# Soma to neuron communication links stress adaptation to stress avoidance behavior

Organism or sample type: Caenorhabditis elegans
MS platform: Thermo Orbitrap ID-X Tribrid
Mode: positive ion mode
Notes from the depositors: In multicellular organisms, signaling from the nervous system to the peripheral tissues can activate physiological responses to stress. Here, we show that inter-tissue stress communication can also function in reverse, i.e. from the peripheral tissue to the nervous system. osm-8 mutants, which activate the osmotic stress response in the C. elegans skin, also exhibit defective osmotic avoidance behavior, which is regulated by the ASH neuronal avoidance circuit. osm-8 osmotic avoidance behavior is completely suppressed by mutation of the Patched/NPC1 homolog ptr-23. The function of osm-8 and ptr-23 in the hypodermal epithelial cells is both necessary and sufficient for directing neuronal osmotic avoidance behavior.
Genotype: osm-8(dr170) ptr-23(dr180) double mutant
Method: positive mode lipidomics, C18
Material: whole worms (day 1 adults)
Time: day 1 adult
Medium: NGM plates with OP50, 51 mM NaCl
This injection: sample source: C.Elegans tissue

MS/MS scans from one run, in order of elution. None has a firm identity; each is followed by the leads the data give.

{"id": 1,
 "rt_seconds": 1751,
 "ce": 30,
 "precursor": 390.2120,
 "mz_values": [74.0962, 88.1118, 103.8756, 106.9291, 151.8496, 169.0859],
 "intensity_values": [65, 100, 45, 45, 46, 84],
 "label": ["", "", "", "", "", "C9H13O3+"]}
Interpretation: Ion formula probably C18H32NO8+. This scan alone may not settle the call. The spectrum may be mixed.

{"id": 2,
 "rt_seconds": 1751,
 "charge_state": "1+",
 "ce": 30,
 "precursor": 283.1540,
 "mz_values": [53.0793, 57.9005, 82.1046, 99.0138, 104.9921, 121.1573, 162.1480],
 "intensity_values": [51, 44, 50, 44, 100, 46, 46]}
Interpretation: Ion formula probably C15H23O5+. This ion alone may not settle the call. Some main peaks are unassigned, so the spectrum may be mixed. The spectrum may be mixed.

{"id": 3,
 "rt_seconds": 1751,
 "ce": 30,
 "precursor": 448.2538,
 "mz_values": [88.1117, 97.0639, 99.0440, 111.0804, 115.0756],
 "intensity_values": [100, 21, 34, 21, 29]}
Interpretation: Fragments with one fitting formula: 111.0804 C7H11O+, 99.0440 C5H7O2+, 88.1117 C5H14N+. The spectrum may be mixed.

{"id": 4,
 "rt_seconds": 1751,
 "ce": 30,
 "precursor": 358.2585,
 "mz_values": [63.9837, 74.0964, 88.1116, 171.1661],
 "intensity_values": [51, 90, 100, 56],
 "label": ["", "C4H12N+", "C5H14N+", ""]}
Interpretation: Ion formula probably C19H36NO5+. The spectrum may be mixed.

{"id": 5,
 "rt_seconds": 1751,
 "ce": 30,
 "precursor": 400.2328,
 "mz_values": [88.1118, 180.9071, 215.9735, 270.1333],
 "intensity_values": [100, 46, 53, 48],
 "label": ["C5H14N+", "", "", "C13H20NO5+"]}
Interpretation: Ion formula probably C20H34NO7+. This scan alone may not settle the call. The spectrum may be mixed.
Ranked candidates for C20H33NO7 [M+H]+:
  21% candoxatrilat, COCCOCC(CC1(C(=O)NC2CCC(C(=O)O)CC2)CCCC1)C(=O)O
  79% none of these

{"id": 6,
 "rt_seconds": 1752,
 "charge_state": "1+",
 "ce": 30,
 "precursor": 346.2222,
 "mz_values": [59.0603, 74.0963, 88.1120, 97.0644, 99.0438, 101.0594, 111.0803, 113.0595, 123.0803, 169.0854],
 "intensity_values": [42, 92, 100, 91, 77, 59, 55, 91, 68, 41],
 "label": ["", "C4H12N+", "C5H14N+", "C6H9O+", "C5H7O2+", "C5H9O2+", "C7H11O+", "C6H9O2+", "C8H11O+", "C9H13O3+"]}
Interpretation: Ion formula probably C17H32NO6+. This scan alone may not settle the call.

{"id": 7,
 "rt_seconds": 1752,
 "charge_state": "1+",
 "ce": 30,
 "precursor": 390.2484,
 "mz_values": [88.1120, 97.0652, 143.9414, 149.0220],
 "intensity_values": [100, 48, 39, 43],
 "label": ["C5H14N+", "C6H9O+", "", ""]}
Interpretation: Ion formula probably C19H36NO7+. This scan alone may not settle the call.

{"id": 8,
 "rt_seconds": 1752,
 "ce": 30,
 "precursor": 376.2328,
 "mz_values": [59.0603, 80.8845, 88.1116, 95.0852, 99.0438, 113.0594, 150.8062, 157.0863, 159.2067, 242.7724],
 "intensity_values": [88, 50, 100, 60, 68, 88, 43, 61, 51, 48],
 "label": ["", "", "C5H14N+", "C7H11+", "C5H7O2+", "C6H9O2+", "", "C8H13O3+", "", ""]}
Interpretation: Ion formula probably C18H34NO7+. This scan alone may not settle the call.

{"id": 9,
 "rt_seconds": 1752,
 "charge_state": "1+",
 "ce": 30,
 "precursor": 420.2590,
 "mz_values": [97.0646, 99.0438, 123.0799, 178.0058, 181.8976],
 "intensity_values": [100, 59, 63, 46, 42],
 "label": ["C6H9O+", "C5H7O2+", "C8H11O+", "", ""]}
Interpretation: Ion formula probably C20H38NO8+. This scan alone may not settle the call.

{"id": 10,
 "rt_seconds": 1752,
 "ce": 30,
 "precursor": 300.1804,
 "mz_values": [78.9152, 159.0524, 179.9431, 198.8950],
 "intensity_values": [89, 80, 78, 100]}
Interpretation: Ion formula probably C15H26NO5+. This scan alone may not settle the call. Some main peaks are unassigned, so the spectrum may be mixed.

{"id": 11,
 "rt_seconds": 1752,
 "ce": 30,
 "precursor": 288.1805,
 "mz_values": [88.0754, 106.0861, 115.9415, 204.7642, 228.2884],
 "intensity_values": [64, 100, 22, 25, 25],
 "label": ["C4H10NO+", "C4H12NO2+", "", "", ""]}
Interpretation: Ion formula probably C14H26NO5+.

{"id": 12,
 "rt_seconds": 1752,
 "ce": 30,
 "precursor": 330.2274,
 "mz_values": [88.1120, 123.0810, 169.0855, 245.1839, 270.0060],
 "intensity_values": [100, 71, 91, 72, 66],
 "label": ["C5H14N+", "C8H11O+", "C9H13O3+", "", ""]}
Interpretation: Ion formula probably C17H32NO5+. The spectrum may be mixed.
Ranked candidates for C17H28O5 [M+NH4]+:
  18% Arteether, CCOC1OC2OC3(C)CCC4C(C)CCC(C1C)C24OO3
  82% none of these

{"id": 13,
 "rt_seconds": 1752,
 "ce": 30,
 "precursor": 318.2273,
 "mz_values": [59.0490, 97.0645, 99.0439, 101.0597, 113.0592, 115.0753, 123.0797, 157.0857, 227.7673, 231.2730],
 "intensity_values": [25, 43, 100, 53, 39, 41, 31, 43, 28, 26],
 "label": ["C3H7O+", "C6H9O+", "C5H7O2+", "C5H9O2+", "C6H9O2+", "C6H11O2+", "C8H11O+", "C8H13O3+", "", ""]}
Interpretation: Ion formula probably C16H32NO5+. The spectrum may be mixed.

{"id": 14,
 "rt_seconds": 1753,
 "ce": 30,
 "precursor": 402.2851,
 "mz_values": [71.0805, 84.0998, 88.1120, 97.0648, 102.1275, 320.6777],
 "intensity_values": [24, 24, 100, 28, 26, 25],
 "label": ["", "", "C5H14N+", "C6H9O+", "C6H16N+", ""]}
Interpretation: Ion formula probably C21H40NO6+. The spectrum may be mixed.

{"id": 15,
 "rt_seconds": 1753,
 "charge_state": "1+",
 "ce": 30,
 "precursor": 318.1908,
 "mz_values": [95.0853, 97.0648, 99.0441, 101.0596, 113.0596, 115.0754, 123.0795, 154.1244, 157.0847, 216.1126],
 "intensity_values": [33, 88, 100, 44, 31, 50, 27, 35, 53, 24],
 "label": ["C7H11+", "C6H9O+", "C5H7O2+", "C5H9O2+", "C6H9O2+", "C6H11O2+", "C8H11O+", "", "C8H13O3+", ""]}
Interpretation: Ion formula probably C15H28NO6+.

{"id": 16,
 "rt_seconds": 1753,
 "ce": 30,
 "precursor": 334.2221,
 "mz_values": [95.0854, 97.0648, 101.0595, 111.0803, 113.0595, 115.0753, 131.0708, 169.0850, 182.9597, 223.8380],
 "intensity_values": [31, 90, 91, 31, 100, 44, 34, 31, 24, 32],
 "label": ["C7H11+", "C6H9O+", "C5H9O2+", "C7H11O+", "C6H9O2+", "C6H11O2+", "C6H11O3+", "C9H13O3+", "", ""]}
Interpretation: Likely formula C16H28O6 ([M+NH4]+, ion C16H32NO6+). The spectrum may be mixed.

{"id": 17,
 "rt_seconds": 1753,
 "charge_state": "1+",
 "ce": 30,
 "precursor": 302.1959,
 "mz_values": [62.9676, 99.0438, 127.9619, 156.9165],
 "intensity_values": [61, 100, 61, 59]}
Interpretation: Ion formula probably C15H28NO5+. Some main peaks are unassigned, so the spectrum may be mixed.

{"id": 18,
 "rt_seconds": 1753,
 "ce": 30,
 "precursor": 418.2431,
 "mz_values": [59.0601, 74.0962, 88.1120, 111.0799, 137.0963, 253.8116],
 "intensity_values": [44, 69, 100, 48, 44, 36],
 "label": ["", "C4H12N+", "C5H14N+", "C7H11O+", "C9H13O+", ""]}
Interpretation: Ion formula probably C20H36NO8+. This ion alone may not settle the call.

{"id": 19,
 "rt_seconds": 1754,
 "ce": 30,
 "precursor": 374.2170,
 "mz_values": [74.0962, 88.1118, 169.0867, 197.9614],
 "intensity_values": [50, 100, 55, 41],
 "label": ["C4H12N+", "C5H14N+", "", ""]}
Interpretation: Ion formula probably C18H32NO7+. This scan alone may not settle the call. The spectrum may be mixed.

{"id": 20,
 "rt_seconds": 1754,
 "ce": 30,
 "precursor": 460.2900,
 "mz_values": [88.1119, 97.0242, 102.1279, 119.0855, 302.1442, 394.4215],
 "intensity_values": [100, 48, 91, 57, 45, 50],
 "label": ["C5H14N+", "", "C6H16N+", "C9H11+", "", ""]}
Interpretation: Ion formula probably C23H42NO8+. This scan alone may not settle the call. The spectrum may be mixed.

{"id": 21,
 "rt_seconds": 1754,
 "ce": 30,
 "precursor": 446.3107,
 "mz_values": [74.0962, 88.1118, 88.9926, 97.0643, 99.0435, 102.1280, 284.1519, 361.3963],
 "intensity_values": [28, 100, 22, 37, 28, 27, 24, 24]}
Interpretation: Formula candidates: C23H44NO7+ (57% of fragment height). Top candidate: [M+H]+ of C23H43NO7. Under C23H44NO7+: fragments: 102.1280 C6H16N+, 99.0435 C5H7O2+, 97.0643 C6H9O+, 88.1118 C5H14N+, 74.0962 C4H12N+. The spectrum may be mixed.

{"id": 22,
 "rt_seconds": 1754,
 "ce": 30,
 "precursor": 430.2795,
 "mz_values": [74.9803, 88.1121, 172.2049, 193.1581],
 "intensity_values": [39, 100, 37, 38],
 "label": ["", "C5H14N+", "C11H26N+", "C13H21O+"]}
Interpretation: Ion formula probably C22H40NO7+. This scan alone may not settle the call. The spectrum may be mixed.

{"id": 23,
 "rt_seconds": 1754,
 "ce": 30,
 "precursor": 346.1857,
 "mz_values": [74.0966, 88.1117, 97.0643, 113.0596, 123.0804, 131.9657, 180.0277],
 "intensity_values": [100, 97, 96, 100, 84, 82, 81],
 "label": ["C4H12N+", "C5H14N+", "C6H9O+", "C6H9O2+", "C8H11O+", "", ""]}
Interpretation: Ion formula probably C16H28NO7+. The spectrum may be mixed.

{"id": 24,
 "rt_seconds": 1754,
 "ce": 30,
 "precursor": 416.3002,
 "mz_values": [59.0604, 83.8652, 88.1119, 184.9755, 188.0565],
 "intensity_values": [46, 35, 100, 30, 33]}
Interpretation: Ion formula probably C22H42NO6+. This scan alone may not settle the call. The spectrum may be mixed.

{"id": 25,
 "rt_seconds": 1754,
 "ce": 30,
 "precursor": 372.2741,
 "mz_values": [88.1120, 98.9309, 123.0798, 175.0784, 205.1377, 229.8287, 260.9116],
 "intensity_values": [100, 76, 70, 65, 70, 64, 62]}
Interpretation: Composition C20H38NO5+; not identified further. This scan alone may not settle the call. Some main peaks are unassigned, so the spectrum may be mixed. The spectrum may be mixed.

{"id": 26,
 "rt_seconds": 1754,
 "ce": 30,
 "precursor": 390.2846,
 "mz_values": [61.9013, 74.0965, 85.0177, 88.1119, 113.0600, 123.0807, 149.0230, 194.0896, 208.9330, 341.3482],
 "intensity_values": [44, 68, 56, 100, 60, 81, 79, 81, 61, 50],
 "label": ["", "C4H12N+", "", "C5H14N+", "C6H9O2+", "C8H11O+", "C8H5O3+", "", "", ""]}
Interpretation: Ion formula probably C20H40NO6+. This scan alone may not settle the call. The spectrum may be mixed.

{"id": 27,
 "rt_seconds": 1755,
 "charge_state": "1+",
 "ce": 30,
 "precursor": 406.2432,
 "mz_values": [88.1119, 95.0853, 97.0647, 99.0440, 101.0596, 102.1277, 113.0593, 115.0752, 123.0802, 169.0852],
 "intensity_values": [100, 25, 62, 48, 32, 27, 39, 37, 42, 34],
 "label": ["", "C7H11+", "C6H9O+", "C5H7O2+", "C5H9O2+", "", "C6H9O2+", "C6H11O2+", "C8H11O+", "C9H13O3+"]}
Interpretation: Ion formula probably C19H36NO8+.

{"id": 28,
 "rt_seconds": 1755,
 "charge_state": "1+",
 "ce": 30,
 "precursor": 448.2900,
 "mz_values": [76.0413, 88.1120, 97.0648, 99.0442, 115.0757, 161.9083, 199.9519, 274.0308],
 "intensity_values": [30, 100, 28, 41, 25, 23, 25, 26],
 "label": ["", "", "C6H9O+", "C5H7O2+", "C6H11O2+", "", "", ""]}
Interpretation: Composition C22H42NO8+; not identified further. This scan alone may not settle the call.

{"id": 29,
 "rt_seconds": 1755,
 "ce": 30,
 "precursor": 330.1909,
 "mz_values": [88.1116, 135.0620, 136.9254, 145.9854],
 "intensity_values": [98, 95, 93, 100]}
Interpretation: Ion formula probably C16H28NO6+. This scan alone may not settle the call. The spectrum may be mixed.

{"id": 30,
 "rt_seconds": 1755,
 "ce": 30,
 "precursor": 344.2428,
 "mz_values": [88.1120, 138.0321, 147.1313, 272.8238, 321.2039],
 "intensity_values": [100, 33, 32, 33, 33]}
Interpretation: Composition C18H34NO5+; not identified further. This scan alone may not settle the call. The spectrum may be mixed.

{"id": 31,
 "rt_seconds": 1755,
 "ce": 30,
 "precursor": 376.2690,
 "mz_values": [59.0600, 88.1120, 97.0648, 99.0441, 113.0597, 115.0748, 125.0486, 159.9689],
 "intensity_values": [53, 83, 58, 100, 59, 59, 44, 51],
 "label": ["", "C5H14N+", "C6H9O+", "C5H7O2+", "C6H9O2+", "C6H11O2+", "", ""]}
Interpretation: Composition C19H38NO6+; not identified further. This scan alone may not settle the call. The spectrum may be mixed.

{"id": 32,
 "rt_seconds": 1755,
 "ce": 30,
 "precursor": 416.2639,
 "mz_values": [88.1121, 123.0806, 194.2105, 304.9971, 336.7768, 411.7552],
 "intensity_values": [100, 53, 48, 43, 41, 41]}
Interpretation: Ion formula probably C21H38NO7+. This ion alone may not settle the call. Some main peaks are unassigned, so the spectrum may be mixed. The spectrum may be mixed.

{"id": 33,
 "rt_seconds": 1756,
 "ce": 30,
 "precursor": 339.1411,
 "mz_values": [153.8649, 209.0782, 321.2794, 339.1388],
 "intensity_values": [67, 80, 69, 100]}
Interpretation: Composition C15H24NaO7+; not identified further. This ion alone may not settle the call. The spectrum may be mixed.

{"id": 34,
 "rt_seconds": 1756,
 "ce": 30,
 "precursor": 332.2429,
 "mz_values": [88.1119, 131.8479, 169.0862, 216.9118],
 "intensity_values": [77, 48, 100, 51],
 "label": ["C5H14N+", "", "C9H13O3+", ""]}
Interpretation: Ion formula probably C17H34NO5+. The spectrum may be mixed.
